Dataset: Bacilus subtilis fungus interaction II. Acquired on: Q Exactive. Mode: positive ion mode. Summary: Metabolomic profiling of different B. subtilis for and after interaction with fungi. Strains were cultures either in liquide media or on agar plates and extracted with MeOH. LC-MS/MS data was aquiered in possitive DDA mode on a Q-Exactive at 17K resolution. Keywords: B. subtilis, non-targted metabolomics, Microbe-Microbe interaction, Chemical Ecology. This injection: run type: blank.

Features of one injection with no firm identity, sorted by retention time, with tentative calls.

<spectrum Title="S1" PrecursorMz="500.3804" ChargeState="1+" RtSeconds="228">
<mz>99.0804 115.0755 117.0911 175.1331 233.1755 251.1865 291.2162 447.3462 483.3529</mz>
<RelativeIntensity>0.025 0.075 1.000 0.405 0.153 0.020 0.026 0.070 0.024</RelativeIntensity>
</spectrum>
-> [M+NH4]+ of C24H50O9, probably PPG (8), CC(O)COC(C)COC(C)COC(C)COC(C)COC(C)COC(C)COC(C)CO. Class: Organooxygen compounds.
Possible structures for C24H50O9 [M+NH4]+ (probability): PPG (8), CC(O)COC(C)COC(C)COC(C)COC(C)COC(C)COC(C)COC(C)CO 0.77; OCCCOCCCOCCCOCCCOCCCOCCCOCCCOCCCO 0.05; CC(O)COC(C)COC(C)COC(C)COCC(C)OCC(C)OCC(C)OCC(C)O 0.04; something else 0.14
Annotated peaks: 115.0755 C6H11O2+; 117.0911 C6H13O2+; 175.1331 C9H19O3+; 233.1755 C12H25O4+

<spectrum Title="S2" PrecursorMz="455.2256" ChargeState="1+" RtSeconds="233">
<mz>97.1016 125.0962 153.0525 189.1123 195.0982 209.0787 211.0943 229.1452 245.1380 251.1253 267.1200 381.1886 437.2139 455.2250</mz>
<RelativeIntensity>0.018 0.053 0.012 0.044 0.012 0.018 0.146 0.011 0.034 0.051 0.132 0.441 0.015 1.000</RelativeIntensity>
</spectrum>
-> Ion formula probably C21H36NaO9+.
Annotated peaks: 125.0962 C8H13O+; 189.1123 C9H17O4+; 209.0787 C9H14NaO4+; 211.0943 C9H16NaO4+; 245.1380 C12H21O5+; 251.1253 C12H20NaO4+; 267.1200 C12H20NaO5+; 381.1886 C18H30NaO7+ loss of C3H6O2; 455.2250 C21H36NaO9+ (precursor)

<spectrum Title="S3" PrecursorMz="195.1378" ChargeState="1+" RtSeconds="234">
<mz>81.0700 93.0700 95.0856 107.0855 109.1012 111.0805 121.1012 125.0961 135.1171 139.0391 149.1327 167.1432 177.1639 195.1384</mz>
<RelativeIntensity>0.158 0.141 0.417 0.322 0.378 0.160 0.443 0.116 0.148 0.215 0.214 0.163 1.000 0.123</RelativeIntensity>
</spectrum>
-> Composition C12H19O2+; not identified further.
Annotated peaks: 81.0700 C6H9+; 93.0700 C7H9+; 95.0856 C7H11+; 107.0855 C8H11+ loss of C4H8O2; 109.1012 C8H13+ loss of C4H6O2; 111.0805 C7H11O+ loss of C5H8O; 121.1012 C9H13+ loss of C3H6O2; 125.0961 C8H13O+ loss of C4H6O; 135.1171 C10H15+ loss of C2H4O2; 149.1327 C11H17+ loss of CH2O2; 167.1432 C11H19O+ loss of CO; 195.1384 C12H19O2+ (precursor)

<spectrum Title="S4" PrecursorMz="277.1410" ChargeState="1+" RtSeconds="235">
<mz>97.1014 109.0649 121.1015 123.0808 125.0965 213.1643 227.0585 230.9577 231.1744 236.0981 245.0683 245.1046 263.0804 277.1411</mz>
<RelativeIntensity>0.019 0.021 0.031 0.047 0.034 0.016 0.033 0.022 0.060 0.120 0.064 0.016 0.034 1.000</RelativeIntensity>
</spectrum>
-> Composition C14H22NaO4+; not identified further. This ion alone may not settle the call.

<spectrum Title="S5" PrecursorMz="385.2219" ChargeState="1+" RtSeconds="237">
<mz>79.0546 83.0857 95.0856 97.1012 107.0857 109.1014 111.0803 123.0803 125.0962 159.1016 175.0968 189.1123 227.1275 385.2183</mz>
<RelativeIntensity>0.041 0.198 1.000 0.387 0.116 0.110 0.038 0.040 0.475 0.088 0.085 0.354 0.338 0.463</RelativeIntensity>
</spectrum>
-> Tentative formulas, best first: C20H33O7+ 0.86. Under C20H33O7+: assigned ions: 227.1275 C12H19O4+, 189.1123 C9H17O4+, 175.0968 C8H15O4+, 159.1016 C8H15O3+, 125.0962 C8H13O+, 123.0803 C8H11O+, 109.1014 C8H13+, 107.0857 C8H11+, 97.1012 C7H13+, 95.0856 C7H11+, 83.0857 C6H11+, 79.0546 C6H7+. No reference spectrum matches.

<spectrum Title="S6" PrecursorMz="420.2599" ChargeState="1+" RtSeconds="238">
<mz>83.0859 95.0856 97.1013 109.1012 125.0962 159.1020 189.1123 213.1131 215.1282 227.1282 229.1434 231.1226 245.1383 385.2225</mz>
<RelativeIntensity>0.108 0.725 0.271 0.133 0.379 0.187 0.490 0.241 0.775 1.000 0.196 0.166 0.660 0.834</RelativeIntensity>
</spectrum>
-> Ion formula probably C20H38NO8+.
Annotated peaks: 83.0859 C6H11+; 95.0856 C7H11+; 97.1013 C7H13+; 109.1012 C8H13+; 125.0962 C8H13O+; 159.1020 C8H15O3+; 189.1123 C9H17O4+; 213.1131 C11H17O4+; 215.1282 C11H19O4+; 227.1282 C12H19O4+; 229.1434 C12H21O4+; 231.1226 C11H19O5+; 245.1383 C12H21O5+; 385.2225 C20H33O7+ loss of H2O + NH3

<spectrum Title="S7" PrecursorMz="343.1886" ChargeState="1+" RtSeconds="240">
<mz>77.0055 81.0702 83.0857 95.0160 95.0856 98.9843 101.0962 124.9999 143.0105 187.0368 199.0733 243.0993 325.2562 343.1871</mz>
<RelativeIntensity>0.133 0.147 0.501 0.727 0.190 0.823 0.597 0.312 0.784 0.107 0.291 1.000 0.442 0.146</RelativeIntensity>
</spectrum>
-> [M+H]+ of C14H31O7P; best candidate, uncertain: bis(2-butoxyethyl) 2-hydroxyethyl phosphate, CCCCOCCOP(=O)(OCCO)OCCOCCCC. Class: Organic phosphoric acids and derivatives.
Possible structures for C14H31O7P [M+H]+ (probability): bis(2-butoxyethyl) 2-hydroxyethyl phosphate, CCCCOCCOP(=O)(OCCO)OCCOCCCC 0.60; CCCCOCCOCCOP(=O)(O)OCCOCCCC (in silico) 0.05; something else 0.35
Annotated peaks: 81.0702 C6H9+; 83.0857 C6H11+; 95.0856 C7H11+; 98.9843 H4O4P+; 101.0962 C6H13O+; 124.9999 C2H6O4P+; 143.0105 C2H8O5P+; 187.0368 C4H12O6P+; 199.0733 C6H16O5P+; 243.0993 C8H20O6P+; 343.1871 C14H32O7P+ (precursor)

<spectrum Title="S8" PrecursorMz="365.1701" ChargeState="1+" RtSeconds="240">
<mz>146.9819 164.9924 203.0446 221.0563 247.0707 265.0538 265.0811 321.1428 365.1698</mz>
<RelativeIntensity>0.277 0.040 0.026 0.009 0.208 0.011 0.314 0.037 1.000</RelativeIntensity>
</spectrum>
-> [M+Na]+ of C14H31O7P, probably bis(2-butoxyethyl) 2-hydroxyethyl phosphate, CCCCOCCOP(=O)(OCCO)OCCOCCCC. Class: Organic phosphoric acids and derivatives.
Possible structures for C14H31O7P [M+Na]+ (probability): bis(2-butoxyethyl) 2-hydroxyethyl phosphate, CCCCOCCOP(=O)(OCCO)OCCOCCCC 0.74; something else 0.26
Annotated peaks: 146.9819 C2H5NaO4P+; 164.9924 C2H7NaO5P+; 203.0446 C6H13NaO4P+; 247.0707 C8H17NaO5P+; 265.0811 C8H19NaO6P+; 321.1428 C12H27NaO6P+ loss of C2H4O; 365.1698 C14H31NaO7P+ (precursor)

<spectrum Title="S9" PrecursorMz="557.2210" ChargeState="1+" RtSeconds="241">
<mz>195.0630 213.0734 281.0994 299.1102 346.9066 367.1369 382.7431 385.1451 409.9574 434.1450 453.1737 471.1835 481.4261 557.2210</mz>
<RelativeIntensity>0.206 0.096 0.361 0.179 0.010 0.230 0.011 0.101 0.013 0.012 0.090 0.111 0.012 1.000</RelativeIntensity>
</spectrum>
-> [M+Na]+ of C24H38O13, probably CC(O)CC(=O)OC(C)CC(=O)OC(C)CC(=O)OC(C)CC(=O)OC(C)CC(=O)OC(C)CC(=O)O. Class: Carboxylic acids and derivatives.
Possible structures for C24H38O13 [M+Na]+ (probability): CC(O)CC(=O)OC(C)CC(=O)OC(C)CC(=O)OC(C)CC(=O)OC(C)CC(=O)OC(C)CC(=O)O 0.79; something else 0.21
Annotated peaks: 195.0630 C8H12NaO4+; 213.0734 C8H14NaO5+; 281.0994 C12H18NaO6+; 299.1102 C12H20NaO7+; 385.1451 C16H26NaO9+; 557.2210 C24H38NaO13+ (precursor)

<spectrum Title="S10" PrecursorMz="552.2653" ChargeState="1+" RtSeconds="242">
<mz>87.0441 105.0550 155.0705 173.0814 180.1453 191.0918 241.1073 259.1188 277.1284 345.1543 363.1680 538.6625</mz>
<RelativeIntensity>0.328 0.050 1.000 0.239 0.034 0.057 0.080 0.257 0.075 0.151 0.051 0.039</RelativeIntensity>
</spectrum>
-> [M+NH4]+ of C24H38O13, probably CC(O)CC(=O)OC(C)CC(=O)OC(C)CC(=O)OC(C)CC(=O)OC(C)CC(=O)OC(C)CC(=O)O. Class: Carboxylic acids and derivatives.
Possible structures for C24H38O13 [M+NH4]+ (probability): CC(O)CC(=O)OC(C)CC(=O)OC(C)CC(=O)OC(C)CC(=O)OC(C)CC(=O)OC(C)CC(=O)O 0.76; something else 0.24
Annotated peaks: 87.0441 C4H7O2+; 105.0550 C4H9O3+; 155.0705 C8H11O3+; 173.0814 C8H13O4+; 191.0918 C8H15O5+; 241.1073 C12H17O5+; 259.1188 C12H19O6+; 277.1284 C12H21O7+; 345.1543 C16H25O8+

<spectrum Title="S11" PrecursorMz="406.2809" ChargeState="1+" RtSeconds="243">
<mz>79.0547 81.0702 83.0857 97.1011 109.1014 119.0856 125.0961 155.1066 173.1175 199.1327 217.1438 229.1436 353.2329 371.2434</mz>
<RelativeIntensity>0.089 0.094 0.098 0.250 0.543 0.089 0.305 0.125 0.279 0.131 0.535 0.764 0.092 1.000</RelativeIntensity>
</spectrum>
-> Losses from the precursor: H2O + NH3 to 371.2434. Tentative formulas, best first: C20H40NO7+ 0.74. If right, neutral C20H36O7, [M+NH4]+. Under C20H40NO7+: main product ions: 371.2434 C20H35O6+, 353.2329 C20H33O5+, 229.1436 C12H21O4+, 217.1438 C11H21O4+, 199.1327 C11H19O3+, 173.1175 C9H17O3+, 155.1066 C9H15O2+, 125.0961 C8H13O+, 119.0856 C9H11+, 109.1014 C8H13+, 97.1011 C7H13+, 83.0857 C6H11+, 81.0702 C6H9+, 79.0547 C6H7+. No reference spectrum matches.

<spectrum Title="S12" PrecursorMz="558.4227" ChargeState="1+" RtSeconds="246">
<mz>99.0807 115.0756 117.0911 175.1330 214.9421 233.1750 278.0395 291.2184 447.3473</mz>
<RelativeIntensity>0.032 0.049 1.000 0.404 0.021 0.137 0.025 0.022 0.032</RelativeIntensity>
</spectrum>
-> [M+NH4]+ of C27H56O10; best candidate, uncertain: PPG (9), CC(O)COC(C)COC(C)COC(C)COC(C)COC(C)COC(C)COC(C)COC(C)CO. Class: Organooxygen compounds.
Possible structures for C27H56O10 [M+NH4]+ (probability): PPG (9), CC(O)COC(C)COC(C)COC(C)COC(C)COC(C)COC(C)COC(C)COC(C)CO 0.67; something else 0.33
Annotated peaks: 115.0756 C6H11O2+; 117.0911 C6H13O2+; 175.1330 C9H19O3+; 233.1750 C12H25O4+

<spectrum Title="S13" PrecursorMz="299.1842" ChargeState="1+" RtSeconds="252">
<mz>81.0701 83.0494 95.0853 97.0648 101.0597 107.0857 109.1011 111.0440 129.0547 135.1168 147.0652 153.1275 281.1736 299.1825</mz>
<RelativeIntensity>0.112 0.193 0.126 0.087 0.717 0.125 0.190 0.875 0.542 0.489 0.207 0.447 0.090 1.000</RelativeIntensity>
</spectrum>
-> Losses from the precursor: H2O to 281.1736, C6H10O4 to 153.1275. Tentative formulas, best first: C16H27O5+ 0.89. Under C16H27O5+: peaks explained: 281.1736 C16H25O4+, 153.1275 C10H17O+, 147.0652 C6H11O4+, 135.1168 C10H15+, 129.0547 C6H9O3+, 111.0440 C6H7O2+, 109.1011 C8H13+, 107.0857 C8H11+, 101.0597 C5H9O2+, 97.0648 C6H9O+, 95.0853 C7H11+, 83.0494 C5H7O+, 81.0701 C6H9+. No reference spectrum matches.

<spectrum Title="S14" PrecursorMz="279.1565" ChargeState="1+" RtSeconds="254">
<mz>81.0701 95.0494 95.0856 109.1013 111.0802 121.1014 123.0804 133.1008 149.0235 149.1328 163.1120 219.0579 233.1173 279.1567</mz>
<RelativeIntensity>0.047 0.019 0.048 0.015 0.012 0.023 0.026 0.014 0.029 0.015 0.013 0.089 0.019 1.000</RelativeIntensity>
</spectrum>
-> By mass alone: 149.1328 C11H17+, 121.1014 C9H13+, 109.1013 C8H13+, 95.0856 C7H11+, 95.0494 C6H7O+, 81.0701 C6H9+. Formula: undetermined. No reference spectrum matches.

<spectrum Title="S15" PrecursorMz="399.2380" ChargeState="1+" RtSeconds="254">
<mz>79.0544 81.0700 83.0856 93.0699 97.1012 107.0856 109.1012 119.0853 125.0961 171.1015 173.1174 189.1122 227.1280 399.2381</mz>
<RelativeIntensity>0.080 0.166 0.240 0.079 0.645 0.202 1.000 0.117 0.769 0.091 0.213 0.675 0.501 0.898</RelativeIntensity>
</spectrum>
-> Ion C21H35O7+, likely [M+H]+ of C21H34O7; structure open.
Annotated peaks: 79.0544 C6H7+; 81.0700 C6H9+; 83.0856 C6H11+; 93.0699 C7H9+; 97.1012 C7H13+; 107.0856 C8H11+; 109.1012 C8H13+; 119.0853 C9H11+; 125.0961 C8H13O+; 171.1015 C9H15O3+; 173.1174 C9H17O3+; 189.1122 C9H17O4+; 227.1280 C12H19O4+; 399.2381 C21H35O7+ (precursor)

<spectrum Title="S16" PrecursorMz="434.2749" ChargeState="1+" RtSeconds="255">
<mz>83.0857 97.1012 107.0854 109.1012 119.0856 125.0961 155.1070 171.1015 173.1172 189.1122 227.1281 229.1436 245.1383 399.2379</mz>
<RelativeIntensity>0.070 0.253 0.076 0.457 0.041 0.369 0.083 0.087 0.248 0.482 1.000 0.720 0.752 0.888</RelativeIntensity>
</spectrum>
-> Ion C21H40NO8+, likely [M+NH4]+ of C21H36O8; structure open.
Annotated peaks: 83.0857 C6H11+; 97.1012 C7H13+; 107.0854 C8H11+; 109.1012 C8H13+; 119.0856 C9H11+; 125.0961 C8H13O+; 155.1070 C9H15O2+; 171.1015 C9H15O3+; 173.1172 C9H17O3+; 189.1122 C9H17O4+; 227.1281 C12H19O4+; 229.1436 C12H21O4+; 245.1383 C12H21O5+; 399.2379 C21H35O7+ loss of H2O + NH3

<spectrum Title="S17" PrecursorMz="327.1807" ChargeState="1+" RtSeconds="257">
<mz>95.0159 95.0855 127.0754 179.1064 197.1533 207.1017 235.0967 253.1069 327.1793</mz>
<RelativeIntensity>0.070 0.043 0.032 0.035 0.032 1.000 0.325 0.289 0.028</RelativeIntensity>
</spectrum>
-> Ion C17H27O6+, likely [M+H]+ of C17H26O6; structure open.
Annotated peaks: 95.0855 C7H11+; 207.1017 C12H15O3+; 253.1069 C13H17O5+ loss of C4H10O; 327.1793 C17H27O6+ (precursor)

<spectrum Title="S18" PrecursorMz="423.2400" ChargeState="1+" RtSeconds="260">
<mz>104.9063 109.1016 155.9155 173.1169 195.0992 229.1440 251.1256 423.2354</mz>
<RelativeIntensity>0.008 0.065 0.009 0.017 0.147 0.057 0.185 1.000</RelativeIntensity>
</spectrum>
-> By mass alone: 109.1016 C8H13+. Tentative formulas, best first: C24H31N4O3+ 0.12. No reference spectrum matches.

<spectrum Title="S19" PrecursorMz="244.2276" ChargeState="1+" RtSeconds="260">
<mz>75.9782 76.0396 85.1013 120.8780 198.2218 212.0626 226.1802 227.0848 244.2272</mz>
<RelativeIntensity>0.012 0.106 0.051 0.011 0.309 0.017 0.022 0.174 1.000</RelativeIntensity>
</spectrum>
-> [M+H]+ of C14H29NO2; a weak lead is 2-(dodecylamino)acetic acid, CCCCCCCCCCCCNCC(=O)O or something close to it. Class: Carboxylic acids and derivatives.
Possible structures for C14H29NO2 [M+H]+ (probability): 2-(dodecylamino)acetic acid, CCCCCCCCCCCCNCC(=O)O 0.61; something else 0.39
Annotated peaks: 76.0396 C2H6NO2+; 85.1013 C6H13+; 198.2218 C13H28N+ loss of CH2O2; 244.2272 C14H30NO2+ (precursor)

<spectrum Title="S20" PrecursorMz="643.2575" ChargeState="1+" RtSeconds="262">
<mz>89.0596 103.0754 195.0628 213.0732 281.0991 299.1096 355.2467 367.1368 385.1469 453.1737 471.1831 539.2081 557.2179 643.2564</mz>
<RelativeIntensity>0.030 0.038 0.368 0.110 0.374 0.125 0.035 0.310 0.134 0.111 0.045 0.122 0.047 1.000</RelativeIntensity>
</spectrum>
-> [M+Na]+ of C28H44O15, probably CC(O)CC(=O)OC(C)CC(=O)OC(C)CC(=O)OC(C)CC(=O)OC(C)CC(=O)OC(C)CC(=O)OC(C)CC(=O)O. Class: Carboxylic acids and derivatives.
Possible structures for C28H44O15 [M+Na]+ (probability): CC(O)CC(=O)OC(C)CC(=O)OC(C)CC(=O)OC(C)CC(=O)OC(C)CC(=O)OC(C)CC(=O)OC(C)CC(=O)O 0.79; something else 0.21
Annotated peaks: 89.0596 C4H9O2+; 103.0754 C5H11O2+; 195.0628 C8H12NaO4+; 213.0732 C8H14NaO5+; 281.0991 C12H18NaO6+; 299.1096 C12H20NaO7+; 385.1469 C16H26NaO9+; 471.1831 C20H32NaO11+; 539.2081 C24H36NaO12+; 557.2179 C24H38NaO13+ loss of C4H6O2; 643.2564 C28H44NaO15+ (precursor)

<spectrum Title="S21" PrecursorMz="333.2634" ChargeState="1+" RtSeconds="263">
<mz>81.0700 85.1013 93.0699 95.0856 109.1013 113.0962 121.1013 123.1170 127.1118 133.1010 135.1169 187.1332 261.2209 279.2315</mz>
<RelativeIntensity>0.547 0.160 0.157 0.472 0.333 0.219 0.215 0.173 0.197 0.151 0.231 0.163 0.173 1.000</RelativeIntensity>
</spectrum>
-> Ion C18H37O5+, likely [M+H]+ of C18H36O5; structure open. Class: Fatty Acyls.
Possible structures for C18H36O5 [M+H]+ (probability): 9,11,12-trihydroxyoctadecanoic acid, CCCCCCC(O)C(O)CC(O)CCCCCCCC(=O)O 0.09; 10,11,12-trihydroxyoctadecanoic acid, CCCCCCC(O)C(O)C(O)CCCCCCCCC(=O)O 0.06; 9,10,12-trihydroxyoctadecanoic acid, CCCCCCC(O)CC(O)C(O)CCCCCCCC(=O)O 0.05; something else 0.80
Annotated peaks: 81.0700 C6H9+; 85.1013 C6H13+; 93.0699 C7H9+; 95.0856 C7H11+; 109.1013 C8H13+; 113.0962 C7H13O+; 121.1013 C9H13+; 123.1170 C9H15+; 127.1118 C8H15O+; 133.1010 C10H13+; 135.1169 C10H15+; 187.1332 C10H19O3+; 261.2209 C18H29O+ loss of H8O4; 279.2315 C18H31O2+ loss of 3 H2O

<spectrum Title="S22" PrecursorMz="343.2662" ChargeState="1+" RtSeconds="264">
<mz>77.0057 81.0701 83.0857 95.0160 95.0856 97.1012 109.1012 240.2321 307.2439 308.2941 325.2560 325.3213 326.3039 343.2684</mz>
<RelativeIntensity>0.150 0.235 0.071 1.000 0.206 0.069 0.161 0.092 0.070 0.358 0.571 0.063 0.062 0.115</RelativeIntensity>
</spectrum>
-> Ion C20H39O2S+, likely [M+H]+ of C20H38O2S; structure open.
Possible structures for C20H38O2S [M+H]+ (probability): CCCCCC=CCC=CCCCCCCCCS(=O)CCO (in silico) 0.18; something else 0.82
Annotated peaks: 77.0057 C2H5OS+; 81.0701 C6H9+; 83.0857 C6H11+; 95.0160 C2H7O2S+; 95.0856 C7H11+; 97.1012 C7H13+; 109.1012 C8H13+; 307.2439 C20H35S+ loss of 2 H2O; 325.2560 C20H37OS+ loss of H2O; 343.2684 C20H39O2S+ (precursor)

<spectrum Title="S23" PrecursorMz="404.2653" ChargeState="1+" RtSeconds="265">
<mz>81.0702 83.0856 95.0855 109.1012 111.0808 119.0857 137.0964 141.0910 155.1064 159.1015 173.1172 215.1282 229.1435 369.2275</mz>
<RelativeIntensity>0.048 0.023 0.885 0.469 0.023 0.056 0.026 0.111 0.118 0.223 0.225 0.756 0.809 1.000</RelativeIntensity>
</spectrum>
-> Losses from the precursor: H2O + NH3 to 369.2275. Tentative formulas, best first: C20H38NO7+ 0.62. If right, neutral C20H34O7, [M+NH4]+. Under C20H38NO7+: fragment formulas: 369.2275 C20H33O6+, 229.1435 C12H21O4+, 215.1282 C11H19O4+, 173.1172 C9H17O3+, 159.1015 C8H15O3+, 155.1064 C9H15O2+, 141.0910 C8H13O2+, 119.0857 C9H11+, 109.1012 C8H13+, 95.0855 C7H11+, 81.0702 C6H9+. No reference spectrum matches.

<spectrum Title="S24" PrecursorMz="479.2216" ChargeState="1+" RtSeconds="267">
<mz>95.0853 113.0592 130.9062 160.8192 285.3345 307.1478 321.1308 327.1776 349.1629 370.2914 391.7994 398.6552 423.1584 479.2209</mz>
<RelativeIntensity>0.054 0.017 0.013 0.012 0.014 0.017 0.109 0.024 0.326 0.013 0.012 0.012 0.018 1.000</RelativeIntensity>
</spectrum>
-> By mass alone: 95.0853 C7H11+. Tentative formulas, best first: C24H35N2O6S+ 0.10. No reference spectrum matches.

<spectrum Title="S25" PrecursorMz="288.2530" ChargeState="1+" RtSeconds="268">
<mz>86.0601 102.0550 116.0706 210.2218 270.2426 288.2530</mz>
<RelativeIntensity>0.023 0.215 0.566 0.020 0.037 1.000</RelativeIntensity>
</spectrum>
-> [M+H]+ of C16H33NO3; a weak lead is 2-(dodecylamino)-3-hydroxybutanoic acid, CCCCCCCCCCCCNC(C(=O)O)C(C)O or something close to it.
Possible structures for C16H33NO3 [M+H]+ (probability): 2-(dodecylamino)-3-hydroxybutanoic acid, CCCCCCCCCCCCNC(C(=O)O)C(C)O 0.59; something else 0.41
Annotated peaks: 86.0601 C4H8NO+; 102.0550 C4H8NO2+; 116.0706 C5H10NO2+; 270.2426 C16H32NO2+ loss of H2O; 288.2530 C16H34NO3+ (precursor)

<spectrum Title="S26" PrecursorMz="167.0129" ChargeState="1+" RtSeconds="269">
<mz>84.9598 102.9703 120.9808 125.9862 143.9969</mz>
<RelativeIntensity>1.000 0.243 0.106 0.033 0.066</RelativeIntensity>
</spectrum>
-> Reads as inorganic or metal-containing ion.

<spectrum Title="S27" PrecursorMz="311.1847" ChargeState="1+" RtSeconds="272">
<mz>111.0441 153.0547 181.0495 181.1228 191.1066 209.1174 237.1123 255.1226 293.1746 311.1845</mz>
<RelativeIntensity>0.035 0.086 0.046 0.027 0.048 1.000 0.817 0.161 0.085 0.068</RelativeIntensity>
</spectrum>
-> Ion C17H27O5+, likely [M+H]+ of C17H26O5; structure open.
Annotated peaks: 153.0547 C8H9O3+; 181.0495 C9H9O4+; 191.1066 C12H15O2+; 209.1174 C12H17O3+; 237.1123 C13H17O4+ loss of C4H10O; 255.1226 C13H19O5+ loss of C4H8; 293.1746 C17H25O4+ loss of H2O; 311.1845 C17H27O5+ (precursor)

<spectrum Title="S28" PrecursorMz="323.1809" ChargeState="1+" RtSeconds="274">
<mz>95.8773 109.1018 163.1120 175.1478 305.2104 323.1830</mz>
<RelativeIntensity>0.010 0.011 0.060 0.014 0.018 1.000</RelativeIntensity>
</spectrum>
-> By mass alone: 109.1018 C8H13+. Tentative formulas, best first: C13H27N2O7+ 0.25. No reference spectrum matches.

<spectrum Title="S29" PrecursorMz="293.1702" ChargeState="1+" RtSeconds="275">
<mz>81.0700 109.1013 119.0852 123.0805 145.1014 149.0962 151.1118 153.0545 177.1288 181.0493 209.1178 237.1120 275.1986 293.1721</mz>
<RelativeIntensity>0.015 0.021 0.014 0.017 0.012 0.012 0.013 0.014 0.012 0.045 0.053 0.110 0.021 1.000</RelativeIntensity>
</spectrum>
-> By mass alone: 145.1014 C11H13+, 109.1013 C8H13+, 81.0700 C6H9+. Formula: undetermined. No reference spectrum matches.
